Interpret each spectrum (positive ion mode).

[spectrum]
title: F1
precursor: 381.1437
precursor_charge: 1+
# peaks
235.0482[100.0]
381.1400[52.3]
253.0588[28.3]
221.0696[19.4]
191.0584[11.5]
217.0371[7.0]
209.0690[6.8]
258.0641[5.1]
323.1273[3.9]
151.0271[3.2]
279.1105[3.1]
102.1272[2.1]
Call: Likely metal adduct ion. Retention 121 s.

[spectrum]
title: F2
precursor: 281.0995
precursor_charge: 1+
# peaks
136.0612[100.0] = C5H6N5+ (C5H7NO4 lost)
162.0404[75.5] = C6H4N5O+ (C4H9NO3 lost)
281.0975[12.1] = C10H13N6O4+ precursor
120.0650[9.6] = C4H10NO3+ (C6H3N5O lost)
130.0494[2.7]
Call: Tentatively 3-hydroxy-2-(7H-purin-6-ylcarbamoylamino)butanoic acid, CC(O)C(NC(=O)Nc1ncnc2nc[nH]c12)C(=O)O (C10H12N6O4, [M+H]+). Retention 123 s.
Chance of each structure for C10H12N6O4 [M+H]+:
  3-hydroxy-2-(7H-purin-6-ylcarbamoylamino)butanoic acid, CC(O)C(NC(=O)Nc1ncnc2nc[nH]c12)C(=O)O (0.66)
  not listed (0.34)

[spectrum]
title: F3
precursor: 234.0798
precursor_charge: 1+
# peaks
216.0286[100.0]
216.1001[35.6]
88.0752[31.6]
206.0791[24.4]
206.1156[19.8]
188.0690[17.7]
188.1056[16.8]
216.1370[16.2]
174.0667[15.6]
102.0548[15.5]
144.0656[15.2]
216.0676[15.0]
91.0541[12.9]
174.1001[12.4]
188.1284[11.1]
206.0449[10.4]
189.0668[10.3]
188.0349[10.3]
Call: Best ion formula, uncertain: C9H16NO4S+. This scan alone may not settle the call. Retention 124 s.

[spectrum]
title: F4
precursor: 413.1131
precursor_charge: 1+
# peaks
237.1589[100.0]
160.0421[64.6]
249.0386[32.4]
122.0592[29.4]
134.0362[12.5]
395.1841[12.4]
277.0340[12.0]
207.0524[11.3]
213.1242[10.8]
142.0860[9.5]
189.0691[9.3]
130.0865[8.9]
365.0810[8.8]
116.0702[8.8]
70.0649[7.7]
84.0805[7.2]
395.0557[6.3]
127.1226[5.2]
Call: Formula candidates: C16H21N4O7S+ (81% of fragment height). Top candidate: [M+H]+ of C16H20N4O7S. Under C16H21N4O7S+: fragment formulas: 237.1589 C13H21N2O2+, 160.0421 C6H10NO2S+, 142.0860 C7H12NO2+, 130.0865 C6H12NO2+, 127.1226 C7H15N2+, 122.0592 C7H8NO+, 116.0702 C5H10NO2+, 84.0805 C5H10N+, 70.0649 C4H8N+. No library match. Retention 125 s.

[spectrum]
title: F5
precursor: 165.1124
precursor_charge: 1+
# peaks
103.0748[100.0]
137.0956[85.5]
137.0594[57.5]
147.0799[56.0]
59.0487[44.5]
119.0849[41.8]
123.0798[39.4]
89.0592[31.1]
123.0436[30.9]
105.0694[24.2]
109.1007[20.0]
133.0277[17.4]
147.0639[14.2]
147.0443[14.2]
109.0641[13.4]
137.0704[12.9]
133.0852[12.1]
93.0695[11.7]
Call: Tentatively Triethylene glycol monomethyl ether, COCCOCCOCCO (C7H16O4, [M+H]+). Retention 128 s.

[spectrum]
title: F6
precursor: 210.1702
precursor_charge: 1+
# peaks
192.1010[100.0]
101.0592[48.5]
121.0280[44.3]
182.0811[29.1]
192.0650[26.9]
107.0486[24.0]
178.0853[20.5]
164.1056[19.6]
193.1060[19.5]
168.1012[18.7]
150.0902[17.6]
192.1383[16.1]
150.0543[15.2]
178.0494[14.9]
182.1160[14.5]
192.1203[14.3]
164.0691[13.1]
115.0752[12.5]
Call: No confident formula. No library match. Retention 129 s.

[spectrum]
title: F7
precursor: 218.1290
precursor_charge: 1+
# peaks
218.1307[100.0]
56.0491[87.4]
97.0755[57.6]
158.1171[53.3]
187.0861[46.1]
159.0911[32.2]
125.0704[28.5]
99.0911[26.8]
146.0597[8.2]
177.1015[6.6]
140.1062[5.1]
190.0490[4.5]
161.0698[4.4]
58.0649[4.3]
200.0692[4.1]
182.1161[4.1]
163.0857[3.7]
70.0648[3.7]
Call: Losses from the precursor: CH5N to 187.0861. Fragments with one fitting formula: 159.0911 C10H11N2+, 140.1062 C8H14NO+, 125.0704 C6H9N2O+, 99.0911 C5H11N2+, 97.0755 C5H9N2+, 56.0491 C3H6N+. Commonly read as 159.0911 (tryptophan immonium), though other structures fit. No confident formula. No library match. Retention 129 s.

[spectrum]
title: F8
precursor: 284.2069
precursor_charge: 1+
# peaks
239.1483[100.0] = C10H23O6+ (C2H7N lost)
133.0854[62.8]
89.0592[37.3] = C4H9O2+ (C8H21NO4 lost)
177.1116[12.2]
196.0454[9.9]
242.0507[8.7]
151.0960[8.5] = C6H15O4+ (C6H15NO2 lost)
195.1223[6.0] = C8H19O5+ (C4H11NO lost)
240.1522[5.4]
238.0558[4.9]
225.0245[4.8]
132.0438[3.8]
126.0907[3.3]
107.0698[2.9]
130.0491[2.8]
257.1033[2.3]
Call: Tentatively 3,6,9,12,15-Pentaoxaheptadecan-1-ol, CCOCCOCCOCCOCCOCCO (C12H26O6, [M+NH4]+). Likely class: Organooxygen compounds. Retention 130 s.
Chance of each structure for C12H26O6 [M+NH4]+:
  3,6,9,12,15-Pentaoxaheptadecan-1-ol, CCOCCOCCOCCOCCOCCO (0.53)
  not listed (0.47)

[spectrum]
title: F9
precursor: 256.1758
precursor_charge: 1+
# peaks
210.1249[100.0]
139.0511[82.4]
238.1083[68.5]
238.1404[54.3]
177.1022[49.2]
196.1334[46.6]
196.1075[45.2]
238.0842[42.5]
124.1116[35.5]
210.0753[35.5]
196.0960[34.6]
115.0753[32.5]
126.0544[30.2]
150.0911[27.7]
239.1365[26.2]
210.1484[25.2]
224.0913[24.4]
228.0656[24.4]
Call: No confident formula. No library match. Retention 133 s.

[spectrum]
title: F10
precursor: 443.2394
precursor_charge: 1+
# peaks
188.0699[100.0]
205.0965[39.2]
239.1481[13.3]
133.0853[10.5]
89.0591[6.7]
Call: Formula candidates: C21H35N2O8+ (96% of fragment height). Top candidate: [M+H]+ of C21H34N2O8. Under C21H35N2O8+: fragments: 239.1481 C10H23O6+, 205.0965 C11H13N2O2+, 188.0699 C11H10NO2+, 89.0591 C4H9O2+. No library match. Retention 133 s.

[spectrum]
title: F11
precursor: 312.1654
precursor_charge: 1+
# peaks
169.0966[100.0]
141.1016[95.7]
195.0644[64.6] = C10H11O4+ (C2H15NO4 lost)
118.0858[61.4]
117.0540[44.4] = C5H9O3+ (C7H17NO5 lost)
253.0701[39.0]
153.0540[29.2] = C8H9O3+ (C4H17NO5 lost)
85.0278[26.7] = C4H5O2+
294.0988[26.1]
101.0592[26.0] = C5H9O2+
221.1007[24.9] = C9H17O6+ (C3H9NO2 lost)
294.1377[21.5]
103.0383[18.7] = C4H7O3+
116.0698[17.4]
294.1686[17.1]
197.0914[16.0]
280.0448[14.5]
169.0484[12.9] = C8H9O4+ (C4H17NO4 lost)
Call: Best ion formula, uncertain: C12H26NO8+. This scan alone may not settle the call. Retention 138 s.

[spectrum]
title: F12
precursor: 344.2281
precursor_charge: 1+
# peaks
87.0436[100.0] = C4H7O2+
175.0960[48.0] = C8H15O4+ (C6H19NO4 lost)
131.0698[14.2] = C6H11O3+
157.0853[7.5] = C8H13O3+ (C6H21NO5 lost)
263.1486[6.9] = C12H23O6+ (C2H11NO2 lost)
89.0593[5.8] = C4H9O2+ (piece *CCOCCO)
185.0914[4.5]
85.0279[3.9]
229.1537[3.8]
165.0908[3.0]
154.0859[2.8]
281.1596[2.7]
86.0961[2.6]
133.0857[2.5]
116.0699[2.3]
219.1216[2.1]
326.0673[2.1]
73.0280[2.1]
Call: Likely heptaethylene glycol, OCCOCCOCCOCCOCCOCCOCCO (C14H30O8, [M+NH4]+). Likely class: Organooxygen compounds. Retention 144 s.
Chance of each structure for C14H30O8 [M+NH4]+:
  heptaethylene glycol, OCCOCCOCCOCCOCCOCCOCCO (0.79)
  not listed (0.21)

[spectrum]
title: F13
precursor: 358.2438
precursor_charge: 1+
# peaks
89.0592[100.0] = C4H9O2+
133.0854[82.6]
313.1845[73.0] = C13H29O8+ (C2H7N lost)
145.0854[62.6] = C7H13O3+
101.0592[36.4] = C5H9O2+
207.1219[22.8]
116.0701[18.5]
151.0958[12.5] = C6H15O4+
213.1220[12.2]
164.0701[11.8] = C9H10NO2+ (C6H26O6 lost)
269.1599[11.6]
163.0959[10.9] = C7H15O4+ (C8H21NO4 lost)
340.1787[10.9]
215.1395[10.6]
177.1113[10.5] = C8H17O4+ (C7H19NO4 lost)
70.0648[10.2]
245.1120[9.8]
107.0695[9.3] = C4H11O3+
Call: Ion C15H36NO8+, likely [M+NH4]+ of C15H32O8; structure open. Retention 145 s.

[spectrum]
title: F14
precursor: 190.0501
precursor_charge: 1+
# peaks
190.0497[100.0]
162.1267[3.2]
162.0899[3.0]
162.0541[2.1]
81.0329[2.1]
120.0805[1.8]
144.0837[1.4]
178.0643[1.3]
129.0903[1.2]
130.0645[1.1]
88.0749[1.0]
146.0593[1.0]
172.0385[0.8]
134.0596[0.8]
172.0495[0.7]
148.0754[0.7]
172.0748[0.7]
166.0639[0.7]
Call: Best ion formula, uncertain: C10H8NO3+. Retention 146 s.

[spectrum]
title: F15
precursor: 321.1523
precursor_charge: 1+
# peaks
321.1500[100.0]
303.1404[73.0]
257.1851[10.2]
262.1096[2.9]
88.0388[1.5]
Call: Best ion formula, uncertain: C17H22NO5+. The selected precursor is its M+1 isotope peak. Retention 148 s.

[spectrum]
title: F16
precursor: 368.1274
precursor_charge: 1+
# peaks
122.0087[100.0] = C2H4NO5+
191.0478[85.5]
144.0650[73.8] = C6H10NO3+
222.0243[32.9]
307.1101[30.8] = C15H19N2O3S+ (CH3NO2 lost)
239.0511[29.6] = C15H11OS+ (CH11N3O4 lost)
106.0646[25.7] = C7H8N+
175.0869[23.6]
174.0578[22.8] = C7H12NO2S+ (C9H10N2O3 lost)
160.0423[17.2] = C6H10NO2S+
189.0683[16.7]
196.0961[15.0] = C10H14NO3+ (C6H8N2O2S lost)
279.0457[14.4]
324.1359[13.3] = C15H22N3O3S+ (CO2 lost)
279.1146[11.8] = C14H19N2O2S+ (C2H3NO3 lost)
130.0496[11.0] = C5H8NO3+
74.0054[11.0] = C2H4NS+
292.2101[10.4]
Call: [M+H]+ of C16H21N3O5S; a weak lead is CC1(C)SC(C(NC(=O)C(N)c2ccccc2)C(=O)O)NC1C(=O)O or something close to it. Likely class: Carboxylic acids and derivatives. This scan alone may not settle the call. Retention 149 s.
Chance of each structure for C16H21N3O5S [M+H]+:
  CC1(C)SC(C(NC(=O)C(N)c2ccccc2)C(=O)O)NC1C(=O)O (0.53)
  not listed (0.47)

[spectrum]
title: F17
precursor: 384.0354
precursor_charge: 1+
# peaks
237.9654[100.0] = C6H8NO3S3+ (C5H10N2O3 lost)
254.9919[60.1] = C6H11N2O3S3+ (C5H7NO3 lost)
174.0214[57.2] = C6H8NO3S+
231.0428[28.7] = C8H11N2O4S+ (C3H7NO2S2 lost)
321.0022[21.8] = C10H13N2O4S3+ (CH5NO2 lost)
130.0494[21.0] = C5H8NO3+
384.0344[15.9] = C11H18N3O6S3+ precursor
226.9972[14.4] = C5H11N2O2S3+ (C6H7NO4 lost)
203.9777[11.6] = C6H6NO3S2+ (C5H12N2O3S lost)
367.0076[11.3] = C11H15N2O6S3+ (NH3 lost)
84.0439[8.1] = C4H6NO+
153.9987[7.5] = C3H8NO2S2+
122.0265[7.3] = C3H8NO2S+
105.9774[7.0]
199.0704[5.9] = C8H11N2O4+ (C3H7NO2S3 lost)
209.9704[4.8]
366.0241[4.4] = C11H16N3O5S3+ (H2O lost)
181.0601[3.6]
Call: Best ion formula, uncertain: C11H18N3O6S3+. Retention 149 s.
Chance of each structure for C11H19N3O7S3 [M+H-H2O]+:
  NC(CCC(=O)NC(CSSSCC(N)C(=O)O)C(=O)O)C(=O)O (in silico) (0.09)
  NC(CSSSCC(N)C(=O)NC(CCC(=O)O)C(=O)O)C(=O)O (in silico) (0.08)
  not listed (0.83)

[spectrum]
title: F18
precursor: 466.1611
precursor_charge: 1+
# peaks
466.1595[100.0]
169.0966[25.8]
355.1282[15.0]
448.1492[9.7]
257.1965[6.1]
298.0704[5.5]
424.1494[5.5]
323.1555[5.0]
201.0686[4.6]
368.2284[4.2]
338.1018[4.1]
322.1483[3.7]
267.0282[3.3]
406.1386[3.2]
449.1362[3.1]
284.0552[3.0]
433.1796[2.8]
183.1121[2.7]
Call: Losses from the precursor: H2O to 448.1492, C2H2O to 424.1494, C2H4O2 to 406.1386. Fragments with one fitting formula: 169.0966 C8H13N2O2+. Formula candidates: C19H29N3NaO7S+ (88% of fragment height); C25H28N3O2S2+ (86% of fragment height). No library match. Retention 150 s.

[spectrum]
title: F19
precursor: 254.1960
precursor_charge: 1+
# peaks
209.1375[100.0] = C9H21O5+ (C2H7N lost)
103.0747[48.3] = C5H11O2+ (C6H17NO3 lost)
133.0853[26.6]
89.0591[16.8] = C4H9O2+ (C7H19NO3 lost)
147.1007[12.4]
59.0487[6.3] = C3H7O+ (C8H21NO4 lost)
156.0759[5.2]
254.1951[5.2] = C11H28NO5+ precursor
165.1112[5.1] = C7H17O4+ (C4H11NO lost)
121.0855[4.2] = C5H13O3+ (C6H15NO2 lost)
177.1118[4.2] = C8H17O4+ (C3H11NO lost)
110.0705[3.8]
210.1397[3.4]
236.1269[2.9]
196.0638[2.7]
125.0701[2.6]
151.0956[2.2]
Call: Ion C11H28NO5+, likely [M+NH4]+ of C11H24O5; structure open. Likely class: Organooxygen compounds. Retention 153 s.
Chance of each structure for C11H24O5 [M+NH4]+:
  1-[2-[2-(2-ethoxyethoxy)ethoxy]ethoxy]-2-methoxyethane, CCOCCOCCOCCOCCOC (0.21)
  not listed (0.79)

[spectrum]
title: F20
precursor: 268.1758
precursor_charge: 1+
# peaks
103.0748[100.0] = C5H11O2+ (C6H15NO4 lost)
250.1051[49.7]
184.1076[43.5]
117.0542[41.1] = C5H9O3+ (C6H17NO3 lost)
165.1116[34.2] = C7H17O4+ (C4H9NO2 lost)
250.1404[30.7]
236.0896[26.6]
223.1178[20.4]
118.0572[19.9]
222.1099[19.0]
250.1779[18.7]
250.0700[17.0]
115.0747[16.5] = C6H11O2+ (C5H15NO4 lost)
103.0388[14.5] = C4H7O3+ (C7H19NO3 lost)
161.0643[13.5]
208.0964[13.2]
222.0761[11.4]
167.0811[11.2]
Call: Best ion formula, uncertain: C11H26NO6+. Retention 157 s.

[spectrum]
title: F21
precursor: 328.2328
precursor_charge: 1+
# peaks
133.0854[100.0]
283.1743[83.8] = C12H27O7+ (C2H7N lost)
89.0592[72.5] = C4H9O2+
177.1115[31.6] = C8H17O4+ (C6H17NO3 lost)
239.1483[10.6] = C10H23O6+ (C4H11NO lost)
195.1221[8.5] = C8H19O5+ (C6H15NO2 lost)
284.1776[7.4]
107.0697[6.4] = C4H11O3+
151.0958[5.0] = C6H15O4+ (C8H19NO3 lost)
134.0887[4.8]
90.0624[2.4]
178.1149[2.1]
Call: Ion C14H34NO7+, likely [M+NH4]+ of C14H30O7; structure open. Likely class: Organooxygen compounds. Retention 158 s.
Chance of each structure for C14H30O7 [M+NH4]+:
  CCOCCOCCOCCOCCOCCOCCO (0.61)
  not listed (0.39)

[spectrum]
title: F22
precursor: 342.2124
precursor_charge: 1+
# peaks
103.0385[100.0] = C4H7O3+
133.0855[60.8]
297.1539[54.9] = C12H25O8+ (C2H7N lost)
89.0592[54.4] = C4H9O2+
131.0699[42.2] = C6H11O3+
177.1116[35.2] = C8H17O4+ (C6H15NO4 lost)
175.0960[29.0] = C8H15O4+ (C6H17NO4 lost)
87.0436[21.8] = C4H7O2+
269.1589[21.7] = C11H25O7+ (C3H7NO lost)
251.1484[21.6] = C11H23O6+ (C3H9NO2 lost)
163.0960[20.6] = C7H15O4+ (C7H17NO4 lost)
147.0647[18.2] = C6H11O4+ (C8H21NO4 lost)
191.0910[10.5]
279.1431[9.4] = C12H23O7+ (C2H9NO lost)
165.1117[8.5] = C7H17O4+ (C7H15NO4 lost)
207.1224[8.3] = C9H19O5+ (C5H13NO3 lost)
107.0699[7.1] = C4H11O3+
195.1221[6.7] = C8H19O5+ (C6H13NO3 lost)
Call: [M+NH4]+ of C14H28O8; a weak lead is CCOC(=O)COCCOCCOCCOCCOCCO or something close to it. Retention 160 s.
Chance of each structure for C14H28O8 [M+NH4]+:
  CCOC(=O)COCCOCCOCCOCCOCCO (0.42)
  not listed (0.58)

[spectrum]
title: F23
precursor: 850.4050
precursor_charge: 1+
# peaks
173.0914[100.0] = C7H13N2O3+
316.1489[90.2]
144.0650[24.1] = C6H10NO3+
387.1868[22.6]
530.2429[21.1]
239.1021[17.7]
301.1392[16.0]
347.1914[15.1] = C14H27N4O6+
138.0543[12.5] = C7H8NO2+
161.0911[12.3] = C6H13N2O3+
128.0699[11.7] = C6H10NO2+
244.1281[11.6] = C10H18N3O4+
459.2083[10.7]
116.0699[9.6] = C5H10NO2+
187.1083[9.5]
126.0536[9.3] = C6H8NO2+
298.1385[8.2]
168.0642[7.0] = C8H10NO3+
Call: Ion C35H60N7O17+, likely [M+H]+ of C35H59N7O17; structure open. Likely class: Carboxylic acids and derivatives. Retention 163 s.

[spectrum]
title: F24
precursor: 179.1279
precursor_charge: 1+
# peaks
117.0904[100.0] = C6H13O2+ (C2H6O2 lost)
73.0643[91.1] = C4H9O+ (C4H10O3 lost)
89.0591[80.1] = C4H9O2+ (C4H10O2 lost)
133.0852[32.5]
179.1273[14.0] = C8H19O4+ precursor
151.0751[9.4]
151.1110[9.3]
119.0852[7.9]
161.0954[7.2]
161.0600[6.6]
133.0995[6.5]
107.0695[6.5] = C4H11O3+ (C4H8O lost)
137.0590[5.4]
91.0749[5.2] = C4H11O2+ (C4H8O2 lost)
105.0695[5.2]
133.0645[4.5]
161.0336[4.5]
161.0224[4.5]
Call: Tentatively 2-[2-(2-Ethoxyethoxy)ethoxy]ethanol, CCOCCOCCOCCO (C8H18O4, [M+H]+). Retention 165 s.
Chance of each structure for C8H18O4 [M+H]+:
  2-[2-(2-Ethoxyethoxy)ethoxy]ethanol, CCOCCOCCOCCO (0.60)
  not listed (0.40)

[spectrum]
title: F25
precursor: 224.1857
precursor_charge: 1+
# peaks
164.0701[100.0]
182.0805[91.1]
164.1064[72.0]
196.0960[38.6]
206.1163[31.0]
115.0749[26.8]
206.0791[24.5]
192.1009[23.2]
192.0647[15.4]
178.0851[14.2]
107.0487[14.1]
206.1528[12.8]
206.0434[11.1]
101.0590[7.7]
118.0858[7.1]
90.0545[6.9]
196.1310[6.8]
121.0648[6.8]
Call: No confident formula. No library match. Retention 166 s.

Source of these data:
Source given for the study: environmental samples
Mass spectrometer: LTQ Orbitrap Elite
Preparation in this study: Water extracted by PPL solid-phase extraction; aerosol collected on quartz fiber filters and extracted; LC-MS/MS in positive mode on LTQ Orbitrap Elite.
Material: seawater or river water
Method: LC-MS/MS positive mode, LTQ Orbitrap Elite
Site: Tijuana River
Extract: PPL solid-phase extraction
Latitude and longitude as deposited: 32.55 N, 117.08 W
Setting: river water (Tijuana River)
Data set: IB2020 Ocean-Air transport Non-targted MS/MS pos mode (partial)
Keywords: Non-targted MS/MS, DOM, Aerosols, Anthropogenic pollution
